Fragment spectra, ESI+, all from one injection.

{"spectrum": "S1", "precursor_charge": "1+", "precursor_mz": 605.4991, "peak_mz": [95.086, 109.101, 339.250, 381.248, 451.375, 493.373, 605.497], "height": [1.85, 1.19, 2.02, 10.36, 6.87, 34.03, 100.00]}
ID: Likely inorganic or metal-containing ion. This scan alone may not settle the call. Retention time: 22.2 min.

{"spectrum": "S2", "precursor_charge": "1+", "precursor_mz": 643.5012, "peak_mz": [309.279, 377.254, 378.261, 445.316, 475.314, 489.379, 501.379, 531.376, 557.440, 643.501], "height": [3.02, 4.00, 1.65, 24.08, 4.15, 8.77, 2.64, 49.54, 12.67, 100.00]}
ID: Likely inorganic or metal-containing ion. This scan alone may not settle the call. Retention time: 22.3 min.

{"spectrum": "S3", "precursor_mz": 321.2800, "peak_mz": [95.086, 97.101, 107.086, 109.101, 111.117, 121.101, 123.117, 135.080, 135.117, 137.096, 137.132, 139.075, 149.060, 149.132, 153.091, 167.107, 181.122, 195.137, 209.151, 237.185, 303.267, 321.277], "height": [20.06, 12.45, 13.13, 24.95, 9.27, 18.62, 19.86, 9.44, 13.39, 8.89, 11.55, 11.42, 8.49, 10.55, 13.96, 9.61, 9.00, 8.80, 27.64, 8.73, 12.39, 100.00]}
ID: Best ion formula, uncertain: C21H37O2+. Retention time: 22.4 min.
Annotated peaks: 95.086 = C7H11+; 97.101 = C7H13+; 107.086 = C8H11+; 109.101 = C8H13+; 111.117 = C8H15+; 121.101 = C9H13+; 123.117 = C9H15+; 135.080 = C9H11O+; 135.117 = C10H15+; 137.096 = C9H13O+; 137.132 = C10H17+; 139.075 = C8H11O2+; 149.132 = C11H17+; 153.091 = C9H13O2+; 167.107 = C10H15O2+; 181.122 = C11H17O2+; 195.137 = C12H19O2+; 237.185 = C15H25O2+ loss of C6H12; 303.267 = C21H35O+ loss of H2O; 321.277 = C21H37O2+ precursor

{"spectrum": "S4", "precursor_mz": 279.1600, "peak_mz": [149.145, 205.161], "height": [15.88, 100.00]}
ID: Best ion formula, uncertain: C16H23O4+. This scan alone may not settle the call. Much of the strong signal is not assigned to this ion. Retention time: 22.4 min.

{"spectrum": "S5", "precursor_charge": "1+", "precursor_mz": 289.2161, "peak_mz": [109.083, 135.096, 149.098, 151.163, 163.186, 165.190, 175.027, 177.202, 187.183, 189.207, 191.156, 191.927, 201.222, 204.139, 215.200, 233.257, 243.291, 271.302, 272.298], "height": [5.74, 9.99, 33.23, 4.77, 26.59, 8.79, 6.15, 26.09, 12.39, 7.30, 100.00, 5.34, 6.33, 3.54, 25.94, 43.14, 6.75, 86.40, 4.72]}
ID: Ion formula C19H29O2+; adduct and structure open. This scan alone may not settle the call. Much of the strong signal is not assigned to this ion. Retention time: 22.5 min.

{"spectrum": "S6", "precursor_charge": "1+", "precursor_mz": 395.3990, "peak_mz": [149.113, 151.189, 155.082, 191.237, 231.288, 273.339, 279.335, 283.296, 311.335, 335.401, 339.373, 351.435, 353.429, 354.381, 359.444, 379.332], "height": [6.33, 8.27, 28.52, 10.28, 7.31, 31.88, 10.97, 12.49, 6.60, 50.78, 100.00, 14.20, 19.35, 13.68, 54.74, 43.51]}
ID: Best ion formula, uncertain: C25H51N2O+. Much of the strong signal is not assigned to this ion. Retention time: 22.6 min.

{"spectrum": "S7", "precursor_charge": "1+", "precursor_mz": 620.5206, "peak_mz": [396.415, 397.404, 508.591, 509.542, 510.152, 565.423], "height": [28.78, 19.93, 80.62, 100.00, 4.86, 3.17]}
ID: Likely inorganic or metal-containing ion. Retention time: 22.7 min.

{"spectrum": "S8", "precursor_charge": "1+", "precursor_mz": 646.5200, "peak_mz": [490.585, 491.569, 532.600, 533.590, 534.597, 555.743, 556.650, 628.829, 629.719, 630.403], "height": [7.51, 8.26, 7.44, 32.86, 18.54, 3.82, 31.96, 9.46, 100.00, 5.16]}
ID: Likely inorganic or metal-containing ion. This scan alone may not settle the call. Retention time: 22.7 min.

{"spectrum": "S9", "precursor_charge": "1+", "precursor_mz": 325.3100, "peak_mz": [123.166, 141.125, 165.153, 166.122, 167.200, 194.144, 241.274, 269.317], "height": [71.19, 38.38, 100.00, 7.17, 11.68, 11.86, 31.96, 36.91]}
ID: Ion formula C21H41O2+; adduct and structure open. This scan alone may not settle the call. Much of the strong signal is not assigned to this ion. Retention time: 22.8 min.

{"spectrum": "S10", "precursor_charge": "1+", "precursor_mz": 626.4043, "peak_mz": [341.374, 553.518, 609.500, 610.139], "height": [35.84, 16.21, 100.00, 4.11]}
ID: Ion formula C37H56NO7+; adduct and structure open. This scan alone may not settle the call. Much of the strong signal is not assigned to this ion. Retention time: 22.8 min.

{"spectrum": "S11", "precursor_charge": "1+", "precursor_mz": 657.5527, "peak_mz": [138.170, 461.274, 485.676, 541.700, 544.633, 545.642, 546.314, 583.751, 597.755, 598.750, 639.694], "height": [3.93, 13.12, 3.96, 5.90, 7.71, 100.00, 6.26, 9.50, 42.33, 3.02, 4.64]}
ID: Likely inorganic or metal-containing ion. This scan alone may not settle the call. Retention time: 22.8 min.

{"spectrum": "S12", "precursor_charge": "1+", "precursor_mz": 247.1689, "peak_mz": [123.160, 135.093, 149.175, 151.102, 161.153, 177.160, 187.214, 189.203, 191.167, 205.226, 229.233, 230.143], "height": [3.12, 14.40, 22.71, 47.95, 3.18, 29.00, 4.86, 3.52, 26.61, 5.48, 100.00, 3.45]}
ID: Ion formula C16H23O2+; adduct and structure open. This scan alone may not settle the call. Much of the strong signal is not assigned to this ion. Retention time: 22.8 min.

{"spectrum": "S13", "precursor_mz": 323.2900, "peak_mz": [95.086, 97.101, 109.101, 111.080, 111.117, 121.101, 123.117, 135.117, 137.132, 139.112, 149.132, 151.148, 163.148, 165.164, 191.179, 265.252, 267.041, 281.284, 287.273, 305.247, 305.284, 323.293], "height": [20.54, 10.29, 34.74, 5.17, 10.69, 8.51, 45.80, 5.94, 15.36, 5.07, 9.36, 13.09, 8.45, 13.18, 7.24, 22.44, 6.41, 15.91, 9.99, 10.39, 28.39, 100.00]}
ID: By mass alone: 123.117 C9H15+, 121.101 C9H13+, 111.117 C8H15+, 109.101 C8H13+, 97.101 C7H13+, 95.086 C7H11+. Formula: undetermined. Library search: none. Retention time: 22.9 min.

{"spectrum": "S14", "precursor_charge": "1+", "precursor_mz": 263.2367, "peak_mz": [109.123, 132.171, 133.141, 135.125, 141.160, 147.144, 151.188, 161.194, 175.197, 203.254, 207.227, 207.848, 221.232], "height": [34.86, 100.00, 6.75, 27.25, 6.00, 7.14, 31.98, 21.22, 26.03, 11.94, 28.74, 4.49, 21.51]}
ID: Ion formula C18H31O+; adduct and structure open. This scan alone may not settle the call. Much of the strong signal is not assigned to this ion. Retention time: 22.9 min.

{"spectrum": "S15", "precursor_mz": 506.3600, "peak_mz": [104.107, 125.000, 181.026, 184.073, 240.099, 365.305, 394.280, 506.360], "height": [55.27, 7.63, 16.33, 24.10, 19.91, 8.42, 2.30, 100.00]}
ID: C26H53NO6P+; most likely C26H52NO6P as [M+H]+. No structure assigned. Likely class: Glycerophospholipids. Retention time: 23.0 min.
Annotated peaks: 104.107 = C5H14NO+; 125.000 = C2H6O4P+; 181.026 = C5H10O5P+; 184.073 = C5H15NO4P+; 240.099 = C8H19NO5P+; 365.305 = C23H41O3+; 506.360 = C26H53NO6P+ precursor

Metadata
Organism: Homo sapiens
Instrument: LTQ Orbitrap Velos
Preparation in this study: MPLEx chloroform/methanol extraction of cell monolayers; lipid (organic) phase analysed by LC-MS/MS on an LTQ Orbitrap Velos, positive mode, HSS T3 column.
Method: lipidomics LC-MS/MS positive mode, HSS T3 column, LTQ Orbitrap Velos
Time: 24 h
Treatment: icMERS-CoV infection
Material: primary human airway epithelial cells
Title: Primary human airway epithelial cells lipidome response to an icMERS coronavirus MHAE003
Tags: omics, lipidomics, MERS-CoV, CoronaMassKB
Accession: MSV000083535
